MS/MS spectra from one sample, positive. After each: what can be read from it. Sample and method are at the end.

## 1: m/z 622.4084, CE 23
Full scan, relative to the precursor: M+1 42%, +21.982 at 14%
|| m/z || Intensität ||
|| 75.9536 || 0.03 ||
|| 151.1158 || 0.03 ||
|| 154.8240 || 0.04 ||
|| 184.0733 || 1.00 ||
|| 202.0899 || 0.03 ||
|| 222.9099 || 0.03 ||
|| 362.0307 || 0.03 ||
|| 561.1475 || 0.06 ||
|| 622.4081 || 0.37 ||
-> Likely the lipid PC 23:1;O (C31H60NO9P, [M+H]+). Confidence 0.81. Retention 261 s.
Assigned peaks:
622.4081 precursor
184.0733 C5H15NO4P+

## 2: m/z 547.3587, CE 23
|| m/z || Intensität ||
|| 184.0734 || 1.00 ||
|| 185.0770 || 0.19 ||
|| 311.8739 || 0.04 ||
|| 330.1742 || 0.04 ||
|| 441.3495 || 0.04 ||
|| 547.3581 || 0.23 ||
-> A weak lead: LPC 20:3, C28H52NO7P, [M+H]+. What was isolated is the M+1 isotope of that ion. Confidence 0.61. Retention 275 s.

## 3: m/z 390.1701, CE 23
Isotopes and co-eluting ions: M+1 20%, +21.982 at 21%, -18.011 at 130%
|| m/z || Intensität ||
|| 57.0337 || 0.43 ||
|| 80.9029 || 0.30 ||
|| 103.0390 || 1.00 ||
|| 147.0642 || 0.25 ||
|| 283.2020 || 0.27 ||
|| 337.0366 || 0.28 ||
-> Best ion formula, uncertain: C24H24NO4+. Another ion of the same compound would help confirm this. Confidence 0.56. Retention 262 s.
Assigned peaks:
147.0642 C6H11O4+
103.0390 C4H7O3+
57.0337 C3H5O+

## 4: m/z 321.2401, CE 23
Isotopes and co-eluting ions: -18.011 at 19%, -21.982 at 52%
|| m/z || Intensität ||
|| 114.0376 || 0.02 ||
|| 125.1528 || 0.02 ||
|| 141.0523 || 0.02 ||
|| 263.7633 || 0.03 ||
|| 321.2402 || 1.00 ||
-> Best ion formula, uncertain: C18H34NaO3+. Another ion of the same compound would help confirm this. Retention 265 s.

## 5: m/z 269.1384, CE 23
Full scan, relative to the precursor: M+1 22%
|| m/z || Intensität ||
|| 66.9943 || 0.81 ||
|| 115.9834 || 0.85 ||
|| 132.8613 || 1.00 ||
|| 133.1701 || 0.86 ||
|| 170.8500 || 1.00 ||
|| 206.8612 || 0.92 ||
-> Best ion formula, uncertain: C14H21O5+. A better scan would help confirm this. Retention 276 s.

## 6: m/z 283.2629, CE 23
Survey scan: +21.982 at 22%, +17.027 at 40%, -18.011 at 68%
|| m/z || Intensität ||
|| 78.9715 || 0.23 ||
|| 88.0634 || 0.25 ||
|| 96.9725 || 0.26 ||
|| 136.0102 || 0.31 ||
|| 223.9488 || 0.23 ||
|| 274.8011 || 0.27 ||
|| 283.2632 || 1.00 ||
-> Best ion formula, uncertain: C18H35O2+. Another ion of the same compound would help confirm this. Retention 253 s.

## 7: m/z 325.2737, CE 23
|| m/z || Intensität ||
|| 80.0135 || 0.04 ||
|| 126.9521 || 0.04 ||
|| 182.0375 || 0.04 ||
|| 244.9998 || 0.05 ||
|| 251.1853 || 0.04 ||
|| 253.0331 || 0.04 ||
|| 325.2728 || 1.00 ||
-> Composition C20H37O3+; not identified further. A better scan would help confirm this. Retention 255 s.

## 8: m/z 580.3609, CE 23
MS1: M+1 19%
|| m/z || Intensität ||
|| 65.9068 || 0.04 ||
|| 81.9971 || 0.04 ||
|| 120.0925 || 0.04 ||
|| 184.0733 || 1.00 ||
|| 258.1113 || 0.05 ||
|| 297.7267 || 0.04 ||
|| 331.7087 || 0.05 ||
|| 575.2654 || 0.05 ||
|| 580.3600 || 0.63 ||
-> A weak lead: PC 20:1;O, C28H54NO9P, [M+H]+. Confidence 0.57. Retention 270 s.
Assigned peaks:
580.3600 precursor
184.0733 C5H15NO4P+

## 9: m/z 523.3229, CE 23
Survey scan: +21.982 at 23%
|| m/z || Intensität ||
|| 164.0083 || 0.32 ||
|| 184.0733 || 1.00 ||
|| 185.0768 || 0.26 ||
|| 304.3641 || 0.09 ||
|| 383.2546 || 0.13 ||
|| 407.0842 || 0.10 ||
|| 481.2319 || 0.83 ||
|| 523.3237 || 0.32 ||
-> Best ion formula, uncertain: C25H49NO8P+. What was isolated is the M+1 isotope of that ion. Retention 254 s.

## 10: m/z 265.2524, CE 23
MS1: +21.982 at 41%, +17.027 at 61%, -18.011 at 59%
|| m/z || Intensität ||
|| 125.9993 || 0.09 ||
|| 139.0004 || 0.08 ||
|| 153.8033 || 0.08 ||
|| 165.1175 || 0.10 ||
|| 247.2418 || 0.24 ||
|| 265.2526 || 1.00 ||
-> Best ion formula, uncertain: C18H33O+. Possibly formed in the source. Retention 255 s.

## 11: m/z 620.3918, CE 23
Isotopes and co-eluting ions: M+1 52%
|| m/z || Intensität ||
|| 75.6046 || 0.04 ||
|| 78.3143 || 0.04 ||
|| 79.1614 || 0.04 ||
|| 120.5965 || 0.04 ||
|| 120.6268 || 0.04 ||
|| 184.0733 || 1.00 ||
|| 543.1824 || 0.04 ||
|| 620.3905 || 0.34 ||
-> Best ion formula, uncertain: C31H59NO9P+. A better scan would help confirm this. Confidence 0.75. Retention 266 s.
Assigned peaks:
620.3905 precursor
184.0733 C5H15NO4P+

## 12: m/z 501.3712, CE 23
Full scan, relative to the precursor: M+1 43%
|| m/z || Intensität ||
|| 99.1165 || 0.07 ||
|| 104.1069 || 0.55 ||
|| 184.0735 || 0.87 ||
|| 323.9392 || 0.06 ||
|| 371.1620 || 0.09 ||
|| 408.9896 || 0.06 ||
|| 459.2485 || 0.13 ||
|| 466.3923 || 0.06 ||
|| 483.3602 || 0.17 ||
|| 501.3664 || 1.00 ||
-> Precursor loses H2O to 483.3602. Retention 274 s.

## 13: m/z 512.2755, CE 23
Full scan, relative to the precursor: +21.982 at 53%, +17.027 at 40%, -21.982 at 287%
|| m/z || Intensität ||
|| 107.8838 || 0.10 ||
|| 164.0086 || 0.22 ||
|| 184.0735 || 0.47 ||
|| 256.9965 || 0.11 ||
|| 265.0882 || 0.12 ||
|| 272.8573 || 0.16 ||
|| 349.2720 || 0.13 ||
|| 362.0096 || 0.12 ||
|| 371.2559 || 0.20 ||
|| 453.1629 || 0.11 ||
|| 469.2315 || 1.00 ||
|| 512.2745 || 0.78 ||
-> Best ion formula, uncertain: C24H44NNaO7P+. Class: Glycerophospholipids. Confidence 0.82. Retention 255 s.
Assigned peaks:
512.2745 precursor
469.2315 C22H39NaO7P+ (C2H5N lost)
349.2720 C20H38NaO3+ (C4H6NO4P lost)
164.0086 C2H8NNaO4P+

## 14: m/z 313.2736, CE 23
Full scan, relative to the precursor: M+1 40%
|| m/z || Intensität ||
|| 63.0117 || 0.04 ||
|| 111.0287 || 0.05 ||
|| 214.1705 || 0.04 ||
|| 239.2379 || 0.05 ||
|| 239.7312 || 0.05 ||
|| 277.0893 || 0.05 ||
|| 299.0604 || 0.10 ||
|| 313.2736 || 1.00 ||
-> Best ion formula, uncertain: C19H37O3+. A better scan would help confirm this. Retention 271 s.

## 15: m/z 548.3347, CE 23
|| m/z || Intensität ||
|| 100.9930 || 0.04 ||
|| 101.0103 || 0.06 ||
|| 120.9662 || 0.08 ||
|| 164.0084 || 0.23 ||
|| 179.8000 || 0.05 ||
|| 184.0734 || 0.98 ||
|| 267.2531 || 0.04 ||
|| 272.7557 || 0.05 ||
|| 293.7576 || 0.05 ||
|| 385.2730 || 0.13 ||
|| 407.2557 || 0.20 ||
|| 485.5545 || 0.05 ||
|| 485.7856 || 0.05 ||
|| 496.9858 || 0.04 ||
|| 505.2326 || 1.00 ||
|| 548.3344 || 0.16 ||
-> Best ion formula, uncertain: C27H51NO8P+. A better scan would help confirm this. Confidence 0.81. The spectrum may be mixed. Retention 264 s.
Assigned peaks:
548.3344 precursor
407.2557 C20H40O6P+ (C7H11NO2 lost)
385.2730 C25H37O3+ (C2H14NO5P lost)
184.0734 C5H15NO4P+

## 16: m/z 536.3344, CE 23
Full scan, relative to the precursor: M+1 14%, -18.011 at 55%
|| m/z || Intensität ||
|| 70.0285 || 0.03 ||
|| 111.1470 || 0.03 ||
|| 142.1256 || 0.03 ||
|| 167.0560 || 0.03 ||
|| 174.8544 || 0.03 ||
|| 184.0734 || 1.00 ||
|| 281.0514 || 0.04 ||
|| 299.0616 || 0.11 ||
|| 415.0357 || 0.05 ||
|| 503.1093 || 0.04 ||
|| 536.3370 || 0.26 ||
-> A weak lead: LPC 18:2;O, C26H50NO8P, [M+H]+. Confidence 0.62. Retention 266 s.
Assigned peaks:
536.3370 precursor
184.0734 C5H15NO4P+

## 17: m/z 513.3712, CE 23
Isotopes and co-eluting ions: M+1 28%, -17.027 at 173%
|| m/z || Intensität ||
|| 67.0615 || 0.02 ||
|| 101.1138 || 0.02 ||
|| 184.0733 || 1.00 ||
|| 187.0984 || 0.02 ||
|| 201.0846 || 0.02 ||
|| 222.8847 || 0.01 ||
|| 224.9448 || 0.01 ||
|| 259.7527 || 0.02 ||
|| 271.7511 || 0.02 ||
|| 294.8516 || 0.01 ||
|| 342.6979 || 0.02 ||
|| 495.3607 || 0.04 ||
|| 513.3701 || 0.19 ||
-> Ranked ion formulas (unconfirmed): C29H54O5P+, score 0.08. Retention 261 s.

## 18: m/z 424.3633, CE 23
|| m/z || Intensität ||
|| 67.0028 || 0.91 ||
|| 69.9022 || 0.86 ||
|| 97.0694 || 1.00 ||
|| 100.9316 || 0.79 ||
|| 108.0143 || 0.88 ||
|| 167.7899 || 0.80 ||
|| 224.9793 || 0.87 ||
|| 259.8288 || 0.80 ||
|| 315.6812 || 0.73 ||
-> Best ion formula, uncertain: C22H50NO6+. A better scan would help confirm this. Retention 275 s.

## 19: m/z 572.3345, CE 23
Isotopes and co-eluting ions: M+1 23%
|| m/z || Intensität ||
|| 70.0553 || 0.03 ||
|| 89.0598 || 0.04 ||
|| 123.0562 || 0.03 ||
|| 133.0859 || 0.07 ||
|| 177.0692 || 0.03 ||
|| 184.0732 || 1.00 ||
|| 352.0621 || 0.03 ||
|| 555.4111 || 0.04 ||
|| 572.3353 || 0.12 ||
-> Best ion formula, uncertain: C27H52NNaO8P+. Another ion of the same compound would help confirm this. Confidence 0.60. Retention 274 s.

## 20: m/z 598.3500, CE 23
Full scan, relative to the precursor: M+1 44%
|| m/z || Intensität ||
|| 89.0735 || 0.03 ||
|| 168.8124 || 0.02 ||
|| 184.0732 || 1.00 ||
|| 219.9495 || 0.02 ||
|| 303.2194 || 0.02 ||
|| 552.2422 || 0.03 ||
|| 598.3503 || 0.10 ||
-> Best ion formula, uncertain: C31H53NO8P+. Retention 274 s.
Assigned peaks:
598.3503 precursor
184.0732 C5H15NO4P+

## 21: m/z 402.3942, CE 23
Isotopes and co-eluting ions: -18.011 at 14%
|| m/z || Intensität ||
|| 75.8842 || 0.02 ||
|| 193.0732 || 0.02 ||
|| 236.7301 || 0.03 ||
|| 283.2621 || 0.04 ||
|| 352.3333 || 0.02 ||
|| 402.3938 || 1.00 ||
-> Best ion formula, uncertain: C24H52NO3+. A better scan would help confirm this. Retention 269 s.

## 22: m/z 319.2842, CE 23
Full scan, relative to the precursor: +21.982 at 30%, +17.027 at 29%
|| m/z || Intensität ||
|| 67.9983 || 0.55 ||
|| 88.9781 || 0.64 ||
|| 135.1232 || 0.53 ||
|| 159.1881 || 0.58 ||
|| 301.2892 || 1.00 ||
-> Best ion formula, uncertain: C18H39O4+. A better scan would help confirm this. Retention 278 s.

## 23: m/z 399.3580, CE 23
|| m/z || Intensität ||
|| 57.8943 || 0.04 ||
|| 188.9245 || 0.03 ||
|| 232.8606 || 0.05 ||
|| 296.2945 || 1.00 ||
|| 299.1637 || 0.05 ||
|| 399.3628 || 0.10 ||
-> [M+H]+ of C23H46N2O3; a weak lead is pendecamaine, CCCCCCCCCCCCCCCC(=O)NCCC[N+](C)(C)CC(=O)[O-] or something close to it. Class: Carboxylic acids and derivatives. Confidence 0.60. The spectrum may be mixed. Retention 267 s.
Possible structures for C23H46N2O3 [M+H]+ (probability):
pendecamaine, CCCCCCCCCCCCCCCC(=O)NCCC[N+](C)(C)CC(=O)[O-] (60%)
other (40%)
Assigned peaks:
296.2945 C19H38NO+ (C4H9NO2 lost)

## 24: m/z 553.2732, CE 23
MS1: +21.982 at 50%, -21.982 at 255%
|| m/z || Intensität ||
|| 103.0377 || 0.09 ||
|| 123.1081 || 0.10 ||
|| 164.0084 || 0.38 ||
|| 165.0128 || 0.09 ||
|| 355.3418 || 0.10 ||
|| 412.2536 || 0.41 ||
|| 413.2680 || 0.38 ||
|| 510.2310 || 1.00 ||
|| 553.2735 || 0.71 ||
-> Best ion formula, uncertain: C26H44NNaO8P+. What was isolated is the M+1 isotope of that ion. Retention 263 s.

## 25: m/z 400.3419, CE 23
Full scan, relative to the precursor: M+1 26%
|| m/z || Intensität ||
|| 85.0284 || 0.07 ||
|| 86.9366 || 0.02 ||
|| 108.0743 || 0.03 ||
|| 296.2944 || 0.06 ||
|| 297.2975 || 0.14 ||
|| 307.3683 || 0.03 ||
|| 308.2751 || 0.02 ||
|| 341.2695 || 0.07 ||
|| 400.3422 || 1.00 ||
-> Composition C23H46NO4+; not identified further. A better scan would help confirm this. Retention 271 s.

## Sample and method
Sample origin: Homo sapiens
Acquired on: Thermo Orbitrap Exploris 240
Preparation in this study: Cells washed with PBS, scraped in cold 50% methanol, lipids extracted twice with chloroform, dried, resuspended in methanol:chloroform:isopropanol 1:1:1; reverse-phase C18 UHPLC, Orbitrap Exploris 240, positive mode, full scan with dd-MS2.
This injection: strain: HFF-hTERT fibroblasts; treatment: mock infection; time: 24 hours post infection; material: cultured fibroblast cells; sample source: Primary human fibroblast cells (HFF)
Dataset: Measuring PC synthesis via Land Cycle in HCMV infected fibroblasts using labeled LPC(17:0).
